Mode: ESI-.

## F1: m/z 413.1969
pk 413.1977 100.0 [C24H29O6- (precursor)], pk 369.2093 8.9, pk 355.1190 5.7 [C20H19O6- loss of C4H10], pk 371.1866 4.9 [C22H27O5- loss of C2H2O], pk 123.0452 3.1 [C7H7O2-], pk 220.0616 3.1, pk 344.0765 2.9, pk 395.1868 2.1 [C24H27O5- loss of H2O], pk 337.1078 1.8, pk 123.0089 1.6
-> Ion C24H29O6-, likely [M-H]- of C24H30O6; structure open.

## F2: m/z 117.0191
pk 99.9258 100.0, pk 73.0293 97.1 [C3H5O2- loss of CO2], pk 71.0137 32.0 [C3H3O2- loss of CH2O2]
-> Best ion formula, uncertain: C4H5O4-.

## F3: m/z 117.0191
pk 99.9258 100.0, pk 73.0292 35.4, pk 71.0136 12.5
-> Best ion formula, uncertain: C4H5O4-.

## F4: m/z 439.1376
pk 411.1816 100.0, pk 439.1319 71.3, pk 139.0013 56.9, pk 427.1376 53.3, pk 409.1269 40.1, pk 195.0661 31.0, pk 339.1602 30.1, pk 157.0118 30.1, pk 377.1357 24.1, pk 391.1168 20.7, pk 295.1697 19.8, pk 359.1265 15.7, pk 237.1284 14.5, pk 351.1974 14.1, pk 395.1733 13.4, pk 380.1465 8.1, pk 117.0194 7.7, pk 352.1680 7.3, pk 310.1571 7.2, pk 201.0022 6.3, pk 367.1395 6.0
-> Mass differences fit CH2O to 409.1269. Fragments with one fitting formula: 117.0194 C4H5O4-.

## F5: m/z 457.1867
pk 457.1869 100.0 [C25H29O8- (precursor)], pk 355.1549 7.9 [C21H23O5-], pk 356.1583 1.8, pk 373.1654 1.6 [C21H25O6- loss of C4H4O2], pk 313.1806 0.9 [C20H25O3-], pk 117.0191 0.7 [C4H5O4-], pk 439.1376 0.5
-> Ion formula C25H29O8-; adduct and structure open. This scan alone may not settle the call.

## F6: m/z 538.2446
pk 457.1866 100.0 [C25H29O8- loss of C5H7N], pk 458.1896 27.8, pk 503.1918 23.7, pk 355.1547 11.0 [C21H23O5-], pk 221.0817 7.5 [C12H13O4-], pk 504.1951 6.9, pk 493.1630 5.6, pk 459.1920 5.1, pk 373.1653 2.7, pk 356.1581 2.6
-> Best ion formula, uncertain: C30H36NO8-. This scan alone may not settle the call.

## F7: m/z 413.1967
pk 413.1974 100.0 [C24H29O6- (precursor)], pk 369.2079 14.1 [C23H29O4- loss of CO2], pk 123.0452 12.8 [C7H7O2-], pk 355.1184 11.4 [C20H19O6- loss of C4H10], pk 123.0088 8.9, pk 344.0766 7.5, pk 319.0975 6.8, pk 220.0614 6.1
-> Ion C24H29O6-, likely [M-H]- of C24H30O6; structure open.

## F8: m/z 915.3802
pk 457.1867 100.0 [C25H29O8-], pk 117.0193 35.9 [C4H5O4-], pk 313.1808 26.7 [C20H25O3-], pk 413.1968 13.8 [C24H29O6-]
-> Best ion formula, uncertain: C50H59O16-.

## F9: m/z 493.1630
pk 493.1639 100.0 [C25H30ClO8- (precursor)], pk 457.1872 47.5 [C25H29O8- loss of HCl], pk 117.0193 17.2 [C4H5O4-], pk 313.1815 11.5 [C20H25O3-]
-> Best ion formula, uncertain: C25H30ClO8-.
Possible structures for C25H30O8 [M+Cl]- (probability): 0.15 CC12C=CC(=O)C=C1CCC1C2C(=O)CC2(C)C1CCC2(O)C(=O)COC(=O)CCC(=O)O; 0.85 none of these

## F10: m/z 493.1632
pk 493.1638 100.0 [C25H30ClO8- (precursor)], pk 457.1868 57.9 [C25H29O8- loss of HCl], pk 117.0194 22.2 [C4H5O4-], pk 313.1812 15.0 [C20H25O3-]
-> Best ion formula, uncertain: C25H30ClO8-.
Possible structures for C25H30O8 [M+Cl]- (probability): 0.15 CC12C=CC(=O)C=C1CCC1C2C(=O)CC2(C)C1CCC2(O)C(=O)COC(=O)CCC(=O)O; 0.85 none of these

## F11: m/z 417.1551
pk 117.0194 100.0 [C4H5O4-], pk 229.1596 90.5 [C16H21O-], pk 355.1549 47.3 [C21H23O5- loss of CH2O3]
-> Best ion formula, uncertain: C22H25O8-.

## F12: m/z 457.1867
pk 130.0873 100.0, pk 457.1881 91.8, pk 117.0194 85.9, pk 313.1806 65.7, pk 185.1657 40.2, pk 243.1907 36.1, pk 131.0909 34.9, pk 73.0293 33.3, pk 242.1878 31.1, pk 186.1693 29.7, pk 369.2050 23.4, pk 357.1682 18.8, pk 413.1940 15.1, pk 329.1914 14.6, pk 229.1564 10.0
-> Ion formula C25H29O8-; adduct and structure open. This scan alone may not settle the call.

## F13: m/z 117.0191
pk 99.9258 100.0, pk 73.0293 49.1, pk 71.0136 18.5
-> Best ion formula, uncertain: C4H5O4-.

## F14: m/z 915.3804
pk 457.1868 100.0 [C25H29O8-], pk 458.1898 27.9, pk 503.1920 24.1 [C26H31O10-], pk 504.1953 7.3, pk 459.1923 5.2
-> Best ion formula, uncertain: C50H59O16-. This scan alone may not settle the call.

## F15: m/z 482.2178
pk 220.0616 100.0 [C11H10NO4-], pk 413.1482 92.3 [C22H23NO7-•], pk 482.2208 83.2 [C27H32NO7- (precursor)], pk 193.0871 35.3 [C11H13O3-], pk 343.1064 18.2 [C18H17NO6-•], pk 219.0537 13.4 [C11H9NO4-•], pk 342.0984 9.9 [C18H16NO6-], pk 123.0451 6.4 [C7H7O2-], pk 438.1933 6.3 [C25H28NO6- loss of C2H4O], pk 298.0728 3.7, pk 344.0771 3.4, pk 176.0353 2.9, pk 123.0087 2.9, pk 121.0299 2.9
-> Ion C27H32NO7-, likely [M-H]- of C27H33NO7; structure open.
